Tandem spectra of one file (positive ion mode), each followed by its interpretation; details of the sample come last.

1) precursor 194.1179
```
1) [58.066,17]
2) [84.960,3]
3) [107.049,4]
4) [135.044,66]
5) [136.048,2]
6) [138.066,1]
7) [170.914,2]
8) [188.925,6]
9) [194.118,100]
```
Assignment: Ion formula C11H16NO2+; adduct and structure open. A better scan would help confirm this. Confidence 0.92. Retention 4.1 min.
Structure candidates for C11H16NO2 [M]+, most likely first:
(4-carboxyphenyl)methyl-trimethylazanium, C[N+](C)(C)Cc1ccc(C(=O)O)cc1: 0.42
(3-carboxyphenyl)methyl-trimethylazanium, C[N+](C)(C)Cc1cccc(C(=O)O)c1: 0.04
not listed: 0.54
Peak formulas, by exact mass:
m/z 58.066 C3H8N+
m/z 107.049 C7H7O+
m/z 135.044 C8H7O2+
m/z 194.118 precursor

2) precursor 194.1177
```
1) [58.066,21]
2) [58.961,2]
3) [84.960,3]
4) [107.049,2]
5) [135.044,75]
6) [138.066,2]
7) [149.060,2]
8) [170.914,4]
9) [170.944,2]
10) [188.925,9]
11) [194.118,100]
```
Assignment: [M]+ of C11H16NO2; best candidate, uncertain: (4-carboxyphenyl)methyl-trimethylazanium, C[N+](C)(C)Cc1ccc(C(=O)O)cc1. Confidence 0.56. Retention 5.1 min.
Structure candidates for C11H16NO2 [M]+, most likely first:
(4-carboxyphenyl)methyl-trimethylazanium, C[N+](C)(C)Cc1ccc(C(=O)O)cc1: 0.56
(3-carboxyphenyl)methyl-trimethylazanium, C[N+](C)(C)Cc1cccc(C(=O)O)c1: 0.06
not listed: 0.38
Peak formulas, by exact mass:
m/z 58.066 C3H8N+
m/z 135.044 C8H7O2+
m/z 194.118 precursor

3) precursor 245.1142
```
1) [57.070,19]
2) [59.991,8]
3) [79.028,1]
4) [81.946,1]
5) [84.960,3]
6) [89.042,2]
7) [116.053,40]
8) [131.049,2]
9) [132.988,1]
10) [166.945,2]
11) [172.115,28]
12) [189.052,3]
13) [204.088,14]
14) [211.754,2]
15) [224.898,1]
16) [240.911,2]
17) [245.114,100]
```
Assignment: Tentative composition C11H21N2S2+. A better scan would help confirm this. Confidence 0.81. Retention 5.1 min.
Peak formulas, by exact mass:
m/z 57.070 C4H9+
m/z 59.991 CH2NS+
m/z 89.042 C4H9S+
m/z 116.053 C5H10NS+
m/z 172.115 C9H18NS+
m/z 189.052 C7H13N2S2+
m/z 204.088 C9H18NS2+
m/z 245.114 precursor

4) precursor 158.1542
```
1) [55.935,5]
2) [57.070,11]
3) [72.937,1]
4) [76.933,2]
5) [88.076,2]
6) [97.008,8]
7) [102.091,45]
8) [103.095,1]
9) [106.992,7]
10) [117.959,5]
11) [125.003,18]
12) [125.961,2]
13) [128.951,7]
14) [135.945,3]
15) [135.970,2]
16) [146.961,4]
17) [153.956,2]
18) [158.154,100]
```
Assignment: Ion C9H20NO+, likely [M+H]+ of C9H19NO; structure open. Confidence 0.88. Retention 4.6 min.
Structure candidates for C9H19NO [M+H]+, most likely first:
3-methyl-N-(2-methylpropyl)butanamide, CC(C)CNC(=O)CC(C)C: 0.06
N-(2-methylpropyl)pentanamide, CCCCC(=O)NCC(C)C: 0.06
N,N-dibutylformamide, CCCCN(C=O)CCCC: 0.05
not listed: 0.83
Peak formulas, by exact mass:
m/z 57.070 C4H9+
m/z 102.091 C5H12NO+
m/z 158.154 precursor

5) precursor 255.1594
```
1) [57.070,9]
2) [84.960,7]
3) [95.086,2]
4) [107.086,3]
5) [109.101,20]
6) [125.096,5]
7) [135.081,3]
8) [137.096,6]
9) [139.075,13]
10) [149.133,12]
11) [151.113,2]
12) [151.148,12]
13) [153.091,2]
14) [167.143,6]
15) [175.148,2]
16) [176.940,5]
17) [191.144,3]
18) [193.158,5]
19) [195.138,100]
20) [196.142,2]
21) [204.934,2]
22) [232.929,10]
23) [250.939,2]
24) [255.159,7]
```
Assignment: Ion C14H23O4+, likely [M+H]+ of C14H22O4; structure open. Confidence 0.90. Retention 4.8 min.
Peak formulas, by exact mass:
m/z 57.070 C4H9+
m/z 109.101 C8H13+
m/z 125.096 C8H13O+
m/z 137.096 C9H13O+
m/z 139.075 C8H11O2+
m/z 149.133 C11H17+
m/z 151.148 C11H19+
m/z 167.143 C11H19O+
m/z 193.158 C13H21O+
m/z 195.138 C12H19O2+
m/z 255.159 precursor

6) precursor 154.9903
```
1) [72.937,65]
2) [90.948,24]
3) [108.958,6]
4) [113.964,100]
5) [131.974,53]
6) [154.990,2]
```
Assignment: Reads as inorganic or metal-containing ion. Confidence 0.80. Retention 5.0 min.

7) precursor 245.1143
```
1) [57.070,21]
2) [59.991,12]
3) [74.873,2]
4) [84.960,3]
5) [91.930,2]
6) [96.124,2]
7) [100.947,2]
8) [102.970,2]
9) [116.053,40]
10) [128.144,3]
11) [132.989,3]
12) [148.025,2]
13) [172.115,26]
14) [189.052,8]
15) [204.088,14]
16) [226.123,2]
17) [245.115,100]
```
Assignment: Tentative composition C11H21N2S2+. Confidence 0.84. Retention 4.6 min.
Peak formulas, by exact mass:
m/z 57.070 C4H9+
m/z 59.991 CH2NS+
m/z 116.053 C5H10NS+
m/z 128.144 C8H18N+
m/z 132.989 C3H5N2S2+
m/z 148.025 C5H10NS2+
m/z 172.115 C9H18NS+
m/z 189.052 C7H13N2S2+
m/z 204.088 C9H18NS2+
m/z 245.115 precursor

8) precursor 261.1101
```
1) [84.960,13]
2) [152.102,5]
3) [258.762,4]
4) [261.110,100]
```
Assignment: Tentative composition C13H18NaO4+. A better scan would help confirm this. Retention 4.2 min.

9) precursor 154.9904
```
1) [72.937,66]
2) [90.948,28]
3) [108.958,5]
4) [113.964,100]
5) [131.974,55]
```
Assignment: Reads as inorganic or metal-containing ion. Confidence 0.80. Retention 4.5 min.

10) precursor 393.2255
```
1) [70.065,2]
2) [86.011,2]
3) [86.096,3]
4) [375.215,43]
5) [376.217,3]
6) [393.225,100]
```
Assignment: Likely 6-keto-PGF1a, CCCCCC(O)C=CC1C(O)CC(O)C1CC(=O)CCCCC(=O)O (C20H34O6, [M+Na]+). Confidence 0.70. Retention 3.9 min.
Structure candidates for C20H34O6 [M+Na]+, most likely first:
6-keto-PGF1a, CCCCCC(O)C=CC1C(O)CC(O)C1CC(=O)CCCCC(=O)O: 0.70
grayanotoxin III, CC1(O)CC23CC(O)C4(O)C(CC(O)C4(C)C)C(C)(O)C2CCC1C3O: 0.05
CC1(O)CC23CC1CCC2C(C)(O)C1CC(O)C(C)(C)C1(O)C(O)C3O: 0.04
Kalmanol, CC1(O)CC2(O)CC(O)C3(O)C(CC(O)C3(C)C)C(C)(O)C3CCC1C32: 0.03
not listed: 0.18
Peak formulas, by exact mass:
m/z 375.215 C20H32NaO5+
m/z 393.225 precursor

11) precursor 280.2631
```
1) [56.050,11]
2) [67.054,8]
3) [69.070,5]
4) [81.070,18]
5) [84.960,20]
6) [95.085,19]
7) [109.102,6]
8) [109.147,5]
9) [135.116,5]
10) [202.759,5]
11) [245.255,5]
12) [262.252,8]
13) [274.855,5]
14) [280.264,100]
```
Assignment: Ion C18H34NO+, likely [M+H]+ of C18H33NO; structure open. Confidence 0.85. Retention 5.4 min.
Peak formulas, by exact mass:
m/z 56.050 C3H6N+
m/z 67.054 C5H7+
m/z 69.070 C5H9+
m/z 81.070 C6H9+
m/z 95.085 C7H11+
m/z 109.102 C8H13+
m/z 135.116 C10H15+
m/z 262.252 C18H32N+
m/z 280.264 precursor

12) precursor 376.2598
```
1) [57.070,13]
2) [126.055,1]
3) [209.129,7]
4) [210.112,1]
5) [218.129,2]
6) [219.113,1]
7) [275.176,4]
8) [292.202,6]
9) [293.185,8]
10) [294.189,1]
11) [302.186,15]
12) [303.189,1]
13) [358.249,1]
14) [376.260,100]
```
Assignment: Likely CC(C)(C)C(=O)Nc1cc(NC(=O)C(C)(C)C)cc(NC(=O)C(C)(C)C)c1 (C21H33N3O3, [M+H]+). Confidence 0.76. Retention 5.3 min.
Structure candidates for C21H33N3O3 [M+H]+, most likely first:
CC(C)(C)C(=O)Nc1cc(NC(=O)C(C)(C)C)cc(NC(=O)C(C)(C)C)c1: 0.76
not listed: 0.24
Peak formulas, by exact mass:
m/z 57.070 C4H9+
m/z 126.055 C6H8NO2+
m/z 209.129 C11H17N2O2+
m/z 210.112 C11H16NO3+
m/z 218.129 C12H16N3O+
m/z 219.113 C12H15N2O2+
m/z 275.176 C16H23N2O2+
m/z 292.202 C16H26N3O2+
m/z 293.185 C16H25N2O3+
m/z 302.186 C17H24N3O2+
m/z 358.249 C21H32N3O2+
m/z 376.260 precursor

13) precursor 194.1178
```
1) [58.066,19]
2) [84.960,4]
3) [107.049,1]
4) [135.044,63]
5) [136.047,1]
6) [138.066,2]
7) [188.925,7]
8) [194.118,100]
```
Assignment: [M]+ of C11H16NO2; best candidate, uncertain: (4-carboxyphenyl)methyl-trimethylazanium, C[N+](C)(C)Cc1ccc(C(=O)O)cc1. Confidence 0.56. Retention 4.6 min.
Structure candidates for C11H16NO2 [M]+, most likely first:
(4-carboxyphenyl)methyl-trimethylazanium, C[N+](C)(C)Cc1ccc(C(=O)O)cc1: 0.56
(3-carboxyphenyl)methyl-trimethylazanium, C[N+](C)(C)Cc1cccc(C(=O)O)c1: 0.06
not listed: 0.38
Peak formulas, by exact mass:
m/z 58.066 C3H8N+
m/z 135.044 C8H7O2+
m/z 194.118 precursor

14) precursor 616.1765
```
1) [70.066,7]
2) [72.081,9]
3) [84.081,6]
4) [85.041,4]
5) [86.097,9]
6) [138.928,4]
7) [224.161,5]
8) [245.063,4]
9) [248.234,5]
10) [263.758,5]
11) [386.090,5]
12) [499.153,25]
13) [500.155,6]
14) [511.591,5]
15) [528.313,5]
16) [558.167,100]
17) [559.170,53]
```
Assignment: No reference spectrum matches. No confident formula. Low-mass fragments fit 86.097 C5H12N+, 84.081 C5H10N+, 72.081 C4H10N+, 70.066 C4H8N+. Retention 5.5 min.

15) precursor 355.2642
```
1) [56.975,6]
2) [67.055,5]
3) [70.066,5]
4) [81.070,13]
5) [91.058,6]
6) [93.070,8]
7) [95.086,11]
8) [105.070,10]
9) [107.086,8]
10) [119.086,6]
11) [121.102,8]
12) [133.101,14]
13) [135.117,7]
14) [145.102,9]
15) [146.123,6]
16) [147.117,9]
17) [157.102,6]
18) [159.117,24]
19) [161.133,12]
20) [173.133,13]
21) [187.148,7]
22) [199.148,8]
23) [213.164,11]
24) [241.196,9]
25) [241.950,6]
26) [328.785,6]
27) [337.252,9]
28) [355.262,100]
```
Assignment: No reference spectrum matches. No confident formula. Low-mass fragments fit 173.133 C13H17+, 161.133 C12H17+, 159.117 C12H15+, 157.102 C12H13+, 147.117 C11H15+, 135.117 C10H15+, 133.101 C10H13+, 121.102 C9H13+, 119.086 C9H11+, 107.086 C8H11+, 105.070 C8H9+, 95.086 C7H11+, 93.070 C7H9+, 81.070 C6H9+, 70.066 C4H8N+, 67.055 C5H7+. Retention 4.5 min.

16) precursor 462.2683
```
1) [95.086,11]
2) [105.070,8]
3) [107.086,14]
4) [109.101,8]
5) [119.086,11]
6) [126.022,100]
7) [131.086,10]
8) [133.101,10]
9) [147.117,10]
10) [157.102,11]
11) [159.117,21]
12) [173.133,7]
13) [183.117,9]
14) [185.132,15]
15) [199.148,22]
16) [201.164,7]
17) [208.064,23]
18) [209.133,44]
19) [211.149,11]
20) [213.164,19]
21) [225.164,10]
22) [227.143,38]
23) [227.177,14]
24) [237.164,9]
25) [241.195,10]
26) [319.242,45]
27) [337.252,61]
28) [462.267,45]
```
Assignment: Tentative composition C26H40NO4S+. Confidence 0.64. Retention 4.1 min.
Peak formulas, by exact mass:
m/z 95.086 C7H11+
m/z 105.070 C8H9+
m/z 107.086 C8H11+
m/z 109.101 C8H13+
m/z 119.086 C9H11+
m/z 126.022 C2H8NO3S+
m/z 131.086 C10H11+
m/z 133.101 C10H13+
m/z 147.117 C11H15+
m/z 157.102 C12H13+
m/z 159.117 C12H15+
m/z 173.133 C13H17+
m/z 183.117 C14H15+
m/z 185.132 C14H17+
m/z 199.148 C15H19+
m/z 201.164 C15H21+
m/z 208.064 C7H14NO4S+
m/z 209.133 C16H17+
m/z 211.149 C16H19+
m/z 213.164 C16H21+
m/z 225.164 C17H21+
m/z 227.143 C16H19O+
m/z 237.164 C18H21+
m/z 241.195 C18H25+
m/z 319.242 C24H31+
m/z 337.252 C24H33O+
m/z 462.267 precursor

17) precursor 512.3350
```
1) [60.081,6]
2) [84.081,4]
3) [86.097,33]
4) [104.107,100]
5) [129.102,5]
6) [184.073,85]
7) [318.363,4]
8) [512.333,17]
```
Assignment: A weak lead: LPC 16:0;O, C24H50NO8P, [M+H]+. Confidence 0.98. Retention 5.0 min.
Peak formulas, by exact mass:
m/z 60.081 C3H10N+
m/z 84.081 C5H10N+
m/z 86.097 C5H12N+
m/z 104.107 C5H14NO+
m/z 184.073 C5H15NO4P+
m/z 512.333 precursor

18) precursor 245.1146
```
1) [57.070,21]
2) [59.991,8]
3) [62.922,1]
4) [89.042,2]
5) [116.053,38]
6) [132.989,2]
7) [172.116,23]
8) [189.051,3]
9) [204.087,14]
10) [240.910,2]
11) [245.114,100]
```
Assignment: Tentative composition C11H21N2S2+. Confidence 0.84. Retention 4.1 min.
Peak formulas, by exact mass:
m/z 57.070 C4H9+
m/z 59.991 CH2NS+
m/z 89.042 C4H9S+
m/z 116.053 C5H10NS+
m/z 132.989 C3H5N2S2+
m/z 172.116 C9H18NS+
m/z 189.051 C7H13N2S2+
m/z 204.087 C9H18NS2+
m/z 245.114 precursor

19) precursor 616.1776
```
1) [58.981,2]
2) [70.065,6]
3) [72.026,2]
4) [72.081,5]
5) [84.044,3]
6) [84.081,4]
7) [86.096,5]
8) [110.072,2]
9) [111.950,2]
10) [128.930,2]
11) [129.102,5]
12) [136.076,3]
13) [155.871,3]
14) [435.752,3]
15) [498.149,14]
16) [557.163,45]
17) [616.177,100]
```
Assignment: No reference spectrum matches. No confident formula. Low-mass fragments fit 86.096 C5H12N+, 84.081 C5H10N+, 84.044 C4H6NO+, 72.081 C4H10N+, 70.065 C4H8N+. Retention 5.4 min.

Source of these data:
Source: Mus musculus
Instrument: Q Exactive
Study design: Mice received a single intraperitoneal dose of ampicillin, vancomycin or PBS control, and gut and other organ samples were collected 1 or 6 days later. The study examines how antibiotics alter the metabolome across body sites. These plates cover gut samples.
Sample metadata: extract: methanol-water (1:1); method: reverse phase C18, positive ESI, Q Exactive; material: colon
Project: ABX 3D Mouse Plates 1-16
Repository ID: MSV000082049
